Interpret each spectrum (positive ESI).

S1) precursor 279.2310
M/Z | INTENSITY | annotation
55.0538 | 16 | C4H7+
57.0694 | 26 | C4H9+
67.0537 | 77 | C5H7+
79.0536 | 18 | C6H7+
81.0692 | 83 | C6H9+
95.0847 | 67 | C7H11+
109.1004 | 30 | C8H13+
121.1004 | 17 | C9H13+
149.0224 | 100 | 
279.2302 | 17 | precursor
Call: The ion is C18H31O2+. (p = 1.00). It comes off at 18.4 min.

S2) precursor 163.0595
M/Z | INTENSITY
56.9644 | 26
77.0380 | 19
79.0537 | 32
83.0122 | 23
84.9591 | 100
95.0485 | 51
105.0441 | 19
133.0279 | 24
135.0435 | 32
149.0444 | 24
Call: Tentative composition C6H11O5+. It comes off at 18.4 min.

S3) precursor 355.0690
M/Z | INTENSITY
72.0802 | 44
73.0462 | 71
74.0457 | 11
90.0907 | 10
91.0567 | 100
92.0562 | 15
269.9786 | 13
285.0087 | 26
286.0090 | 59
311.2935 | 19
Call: Fragments with one fitting formula: 90.0907 C4H12NO+, 72.0802 C4H10N+. It comes off at 18.5 min.

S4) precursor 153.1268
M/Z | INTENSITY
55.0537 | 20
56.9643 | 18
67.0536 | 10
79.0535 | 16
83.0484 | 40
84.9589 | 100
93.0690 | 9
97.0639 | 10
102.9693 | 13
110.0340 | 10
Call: C10H17O+; most likely C10H16O as [M+H]+. No structure assigned. Some main peaks are unassigned, so the spectrum may be mixed. It comes off at 18.5 min.

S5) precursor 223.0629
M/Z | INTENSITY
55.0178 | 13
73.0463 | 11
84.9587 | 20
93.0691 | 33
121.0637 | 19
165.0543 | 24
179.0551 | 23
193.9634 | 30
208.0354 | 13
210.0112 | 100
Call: Fragments with one fitting formula: 121.0637 C8H9O+, 93.0691 C7H9+, 55.0178 C3H3O+. It comes off at 18.5 min.

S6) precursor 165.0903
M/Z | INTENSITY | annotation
56.9418 | 100 | 
67.0537 | 78 | C5H7+ (loss of C5H6O2)
72.9366 | 50 | 
81.0692 | 66 | C6H9+ (loss of C4H4O2)
90.9470 | 65 | 
91.0535 | 54 | C7H7+ (loss of C3H6O2)
104.9625 | 63 | 
119.0848 | 50 | C9H11+ (loss of CH2O2)
137.0953 | 61 | C9H13O+ (loss of CO)
165.0901 | 88 | precursor
Call: The ion is C10H13O2+. (p = 0.99). It comes off at 18.5 min.

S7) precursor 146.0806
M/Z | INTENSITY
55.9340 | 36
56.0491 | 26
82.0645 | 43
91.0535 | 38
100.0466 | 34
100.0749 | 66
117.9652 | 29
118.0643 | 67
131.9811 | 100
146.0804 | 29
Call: The ion is C6H12NO3+. This scan alone may not settle the call. Some main peaks are unassigned, so the spectrum may be mixed. It comes off at 18.5 min.

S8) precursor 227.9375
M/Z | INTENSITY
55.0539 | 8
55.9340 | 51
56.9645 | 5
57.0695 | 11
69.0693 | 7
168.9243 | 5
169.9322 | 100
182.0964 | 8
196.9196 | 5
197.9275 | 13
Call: Reads as inorganic or metal-containing ion. (p = 0.80). It comes off at 18.5 min.

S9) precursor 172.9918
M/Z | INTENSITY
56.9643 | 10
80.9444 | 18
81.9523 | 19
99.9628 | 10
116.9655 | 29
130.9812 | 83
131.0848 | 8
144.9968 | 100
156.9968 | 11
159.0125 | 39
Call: Reads as inorganic or metal-containing ion. This scan alone may not settle the call. (p = 0.78). It comes off at 18.5 min.

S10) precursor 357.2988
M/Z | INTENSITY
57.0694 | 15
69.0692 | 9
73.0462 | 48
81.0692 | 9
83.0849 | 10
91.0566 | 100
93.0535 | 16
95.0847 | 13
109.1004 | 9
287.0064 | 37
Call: Tentative composition C21H41O4+. Some main peaks are unassigned, so the spectrum may be mixed. It comes off at 18.5 min.

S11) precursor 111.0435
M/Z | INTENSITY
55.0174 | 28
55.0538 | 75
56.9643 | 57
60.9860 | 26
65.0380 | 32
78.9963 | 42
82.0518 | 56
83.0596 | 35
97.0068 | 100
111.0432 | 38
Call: C6H7O2+; most likely C6H6O2 as [M+H]+. No structure assigned. It comes off at 18.5 min.

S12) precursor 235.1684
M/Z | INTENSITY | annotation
57.0695 | 100 | C4H9+
67.0537 | 16 | C5H7+
69.0693 | 10 | C5H9+
81.0693 | 14 | C6H9+
84.9590 | 19 | 
93.0692 | 11 | C7H9+
95.0848 | 20 | C7H11+
109.1005 | 10 | C8H13+
179.1057 | 42 | C11H15O2+ (loss of C4H8)
235.1683 | 92 | precursor
Call: Tentatively 3,5-Ditert-butyl-4-hydroxybenzaldehyde, CC(C)(C)c1cc(C=O)cc(C(C)(C)C)c1O or a related isomer (C15H22O2, [M+H]+). (p = 0.53). It comes off at 18.4 min.
Chance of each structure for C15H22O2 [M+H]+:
3,5-Ditert-butyl-4-hydroxybenzaldehyde, CC(C)(C)c1cc(C=O)cc(C(C)(C)C)c1O: 0.27
3,5-Di-tert-butylsalicylaldehyde, CC(C)(C)c1cc(C=O)c(O)c(C(C)(C)C)c1: 0.12
other: 0.61

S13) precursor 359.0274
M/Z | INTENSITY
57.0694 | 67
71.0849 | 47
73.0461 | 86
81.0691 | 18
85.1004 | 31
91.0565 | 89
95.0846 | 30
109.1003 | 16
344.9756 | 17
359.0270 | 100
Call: Fragments with one fitting formula: 109.1003 C8H13+, 95.0846 C7H11+, 85.1004 C6H13+, 81.0691 C6H9+, 71.0849 C5H11+, 57.0694 C4H9+. It comes off at 18.5 min.

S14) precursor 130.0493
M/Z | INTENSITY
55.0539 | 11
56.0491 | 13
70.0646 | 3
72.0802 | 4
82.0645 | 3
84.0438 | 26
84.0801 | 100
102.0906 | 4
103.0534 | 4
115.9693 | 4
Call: C5H8NO3+; most likely C5H7NO3 as [M+H]+. No structure assigned. Some main peaks are unassigned, so the spectrum may be mixed. It comes off at 18.5 min.

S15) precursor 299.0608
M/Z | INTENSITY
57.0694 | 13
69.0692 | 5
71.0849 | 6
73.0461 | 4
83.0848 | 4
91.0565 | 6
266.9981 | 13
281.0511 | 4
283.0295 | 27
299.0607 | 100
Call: Fragments with one fitting formula: 83.0848 C6H11+, 71.0849 C5H11+, 69.0692 C5H9+, 57.0694 C4H9+. It comes off at 18.5 min.

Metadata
Organism: Homo sapiens
Mass spectrometer: Orbitrap Fusion Lumos
Run details: extract: cold ethanol protein precipitation; material: plasma (NIST SRM 1950); method: C18 HSS T3, positive mode
Study: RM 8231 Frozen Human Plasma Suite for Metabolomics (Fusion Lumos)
